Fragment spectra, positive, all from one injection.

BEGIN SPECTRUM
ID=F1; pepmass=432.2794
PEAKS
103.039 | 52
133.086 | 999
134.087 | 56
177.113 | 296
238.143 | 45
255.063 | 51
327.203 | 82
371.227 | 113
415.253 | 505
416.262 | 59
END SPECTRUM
Likely Nonaethylene glycol, OCCOCCOCCOCCOCCOCCOCCOCCOCCO (C18H38O10, [M+NH4]+). Likely class: Organooxygen compounds. tR 2.3 min. CE 15.
Peak assignments: 415.253 = C18H39O10+; 371.227 = C16H35O9+; 327.203 = C14H31O8+; 177.113 = C8H17O4+; 133.086 = C6H13O3+; 103.039 = C4H7O3+
Possible structures for C18H38O10 [M+NH4]+ (probability): Nonaethylene glycol, OCCOCCOCCOCCOCCOCCOCCOCCOCCO (88%); not listed (12%)

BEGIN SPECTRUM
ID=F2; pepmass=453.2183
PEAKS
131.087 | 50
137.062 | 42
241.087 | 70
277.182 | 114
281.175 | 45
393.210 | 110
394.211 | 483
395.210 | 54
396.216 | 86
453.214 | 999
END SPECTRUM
Fragments with one fitting formula: 131.087 C10H11+. tR 2.4 min. CE 15.

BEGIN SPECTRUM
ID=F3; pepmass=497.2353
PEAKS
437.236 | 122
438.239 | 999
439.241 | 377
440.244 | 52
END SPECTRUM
Ion formula C20H42KO11+; adduct and structure open. This ion alone may not settle the call. tR 2.5 min. CE 15.

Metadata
Instrument: Waters SYNAPT G2-S
